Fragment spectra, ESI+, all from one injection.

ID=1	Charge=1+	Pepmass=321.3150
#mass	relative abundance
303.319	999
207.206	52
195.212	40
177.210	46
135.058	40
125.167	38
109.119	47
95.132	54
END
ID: The ion is C22H41O+. A better scan would help confirm this. Much of the strong signal is not assigned to this ion. Observed at 41.7 min.

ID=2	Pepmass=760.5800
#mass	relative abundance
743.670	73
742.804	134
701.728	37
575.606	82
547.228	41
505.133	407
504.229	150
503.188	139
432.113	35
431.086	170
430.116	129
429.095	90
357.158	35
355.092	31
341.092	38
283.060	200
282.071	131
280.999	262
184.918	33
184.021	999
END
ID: Ion formula probably C42H83NO8P+. A better scan would help confirm this. Observed at 41.9 min.

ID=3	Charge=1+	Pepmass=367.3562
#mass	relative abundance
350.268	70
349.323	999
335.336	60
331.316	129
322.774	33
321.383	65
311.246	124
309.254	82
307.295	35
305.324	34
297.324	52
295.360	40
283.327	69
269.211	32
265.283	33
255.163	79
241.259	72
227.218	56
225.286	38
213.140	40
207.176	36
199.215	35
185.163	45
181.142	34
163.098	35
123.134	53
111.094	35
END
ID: The ion is C24H47O2+. A better scan would help confirm this. Much of the strong signal is not assigned to this ion. Observed at 42.2 min.

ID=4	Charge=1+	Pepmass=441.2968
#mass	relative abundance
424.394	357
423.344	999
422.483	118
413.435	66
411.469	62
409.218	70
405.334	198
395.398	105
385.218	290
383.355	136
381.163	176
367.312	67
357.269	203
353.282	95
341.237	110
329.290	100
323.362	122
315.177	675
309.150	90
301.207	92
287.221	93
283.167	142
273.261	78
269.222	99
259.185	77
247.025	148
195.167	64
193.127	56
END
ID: The ion is C26H42NaO4+. A better scan would help confirm this. Observed at 42.3 min.

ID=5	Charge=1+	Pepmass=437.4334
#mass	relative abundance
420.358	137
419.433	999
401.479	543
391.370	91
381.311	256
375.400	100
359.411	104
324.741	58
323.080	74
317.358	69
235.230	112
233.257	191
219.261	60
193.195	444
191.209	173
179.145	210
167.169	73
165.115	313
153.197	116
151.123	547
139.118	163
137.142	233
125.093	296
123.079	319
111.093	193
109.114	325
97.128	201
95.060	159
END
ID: The ion is C29H57O2+. A better scan would help confirm this. Much of the strong signal is not assigned to this ion. Observed at 42.6 min.

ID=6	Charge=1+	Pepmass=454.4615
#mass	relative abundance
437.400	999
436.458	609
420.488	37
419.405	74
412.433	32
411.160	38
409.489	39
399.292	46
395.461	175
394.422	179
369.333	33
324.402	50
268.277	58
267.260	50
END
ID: Ion formula probably C29H60NO2+. A better scan would help confirm this. Observed at 42.8 min.

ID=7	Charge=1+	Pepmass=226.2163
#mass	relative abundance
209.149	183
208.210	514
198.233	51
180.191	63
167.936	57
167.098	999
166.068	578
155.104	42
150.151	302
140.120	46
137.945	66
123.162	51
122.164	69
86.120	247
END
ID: Ion formula probably C14H28NO+. Much of the strong signal is not assigned to this ion. Observed at 42.8 min.

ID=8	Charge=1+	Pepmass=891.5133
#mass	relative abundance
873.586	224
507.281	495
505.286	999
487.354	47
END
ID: Likely formula C50H77O10P ([M+Na]+, ion C50H77NaO10P+). A better scan would help confirm this. Observed at 42.9 min.

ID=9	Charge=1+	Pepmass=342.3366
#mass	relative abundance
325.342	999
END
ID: Ion formula probably C21H44NO2+. Much of the strong signal is not assigned to this ion. Observed at 42.9 min.

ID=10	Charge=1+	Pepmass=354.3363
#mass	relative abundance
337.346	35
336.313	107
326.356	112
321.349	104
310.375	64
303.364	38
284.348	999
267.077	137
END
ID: Ion formula probably C22H44NO2+. A better scan would help confirm this. Much of the strong signal is not assigned to this ion. Observed at 42.9 min.

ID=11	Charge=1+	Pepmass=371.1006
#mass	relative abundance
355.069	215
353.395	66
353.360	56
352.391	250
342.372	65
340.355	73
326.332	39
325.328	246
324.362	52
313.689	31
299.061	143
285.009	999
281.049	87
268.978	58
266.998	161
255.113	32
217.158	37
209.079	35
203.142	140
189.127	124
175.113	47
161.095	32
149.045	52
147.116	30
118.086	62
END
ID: Likely siloxane background ion. A better scan would help confirm this. Observed at 43.0 min.

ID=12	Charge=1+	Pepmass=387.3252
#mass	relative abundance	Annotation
387.325	999	precursor
331.145	56
243.174	24	C17H23O+
219.137	34	C14H19O2+
201.127	352	C14H17O+
177.090	11
173.096	42	C12H13O+
149.059	16	C9H9O2+
END
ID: Ion formula probably C26H43O2+. Observed at 43.1 min.

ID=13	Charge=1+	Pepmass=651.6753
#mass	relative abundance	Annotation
595.316	318
539.252	325
502.772	60
498.038	50
447.801	57
435.967	51
399.018	50
372.438	58
326.340	999	C21H44NO+
284.319	71
256.281	50
234.045	51
184.073	285
137.114	45
END
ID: Ion formula probably C42H87N2O2+. Observed at 43.5 min.

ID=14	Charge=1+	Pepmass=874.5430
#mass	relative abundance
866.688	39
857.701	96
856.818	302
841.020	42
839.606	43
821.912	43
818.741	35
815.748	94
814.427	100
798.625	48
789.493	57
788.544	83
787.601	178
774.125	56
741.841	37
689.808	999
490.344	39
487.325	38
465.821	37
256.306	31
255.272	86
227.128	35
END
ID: Ion formula probably C43H82NNaO13P+. Another ion of the same compound would help confirm this. Much of the strong signal is not assigned to this ion. Observed at 44.2 min.

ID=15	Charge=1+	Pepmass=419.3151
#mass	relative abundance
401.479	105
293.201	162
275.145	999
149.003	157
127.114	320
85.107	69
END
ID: The ion is C26H43O4+. A better scan would help confirm this. Much of the strong signal is not assigned to this ion. Observed at 44.2 min.

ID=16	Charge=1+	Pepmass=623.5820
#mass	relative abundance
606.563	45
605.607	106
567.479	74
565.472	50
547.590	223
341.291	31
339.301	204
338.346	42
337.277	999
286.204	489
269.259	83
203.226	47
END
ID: Ranked ion formulas (unconfirmed): C42H75N2O+ (score 0.08, explains 55%). Observed at 44.5 min.

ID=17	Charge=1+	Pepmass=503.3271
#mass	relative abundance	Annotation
447.264	161	C26H40O4P+ loss of C4H8
391.202	999	C22H32O4P+
363.171	811	C20H28O4P+
335.140	291	C18H24O4P+
307.109	658	C16H20O4P+
279.077	39
251.046	166	C12H12O4P+
END
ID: [M+H]+ of C30H47O4P; a weak lead is bis(2,4-ditert-butylphenyl) ethyl phosphate, CCOP(=O)(Oc1ccc(C(C)(C)C)cc1C(C)(C)C)Oc1ccc(C(C)(C)C)cc1C(C)(C)C or something close to it. Class: Organic phosphoric acids and derivatives. Observed at 44.8 min.
Possible structures for C30H47O4P [M+H]+ (probability): bis(2,4-ditert-butylphenyl) ethyl phosphate, CCOP(=O)(Oc1ccc(C(C)(C)C)cc1C(C)(C)C)Oc1ccc(C(C)(C)C)cc1C(C)(C)C: 38%; not listed: 62%

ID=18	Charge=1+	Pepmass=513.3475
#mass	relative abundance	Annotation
513.348	216	precursor
457.286	999	C28H42O3P+ loss of C4H8
401.223	133	C24H34O3P+
END
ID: Ion formula probably C32H50O3P+. Observed at 45.0 min.
Possible structures for C32H49O3P [M+H]+ (probability): CC(C)COp1oc2c(C(C)(C)C)cc(C(C)(C)C)cc2c2cc(C(C)(C)C)cc(C(C)(C)C)c2o1: 12%; CCCCOp1oc2c(C(C)(C)C)cc(C(C)(C)C)cc2c2cc(C(C)(C)C)cc(C(C)(C)C)c2o1 (in silico): 8%; CC(C)COp1oc2c(CC(C)C)cc(CC(C)C)cc2c2cc(CC(C)C)cc(CC(C)C)c2o1: 4%; not listed: 76%

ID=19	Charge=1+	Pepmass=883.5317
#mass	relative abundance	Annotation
865.606	153
851.663	56
798.527	119
641.644	34
623.574	999	C43H75O2+
622.605	38
601.435	32
521.299	64
505.495	38
503.304	45
341.211	42	C22H29O3+
339.237	32
283.056	30
END
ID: Probably PI 38:6, C47H79O13P, as [M+H]+. A better scan would help confirm this. Observed at 45.2 min.

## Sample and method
Organism: Homo sapiens
MS platform: LTQ Orbitrap Velos
Run details: treatment: icMERS-CoV infection; method: lipidomics LC-MS/MS, HSST3 column, positive mode; time: 36 h; material: primary lung fibroblasts
Data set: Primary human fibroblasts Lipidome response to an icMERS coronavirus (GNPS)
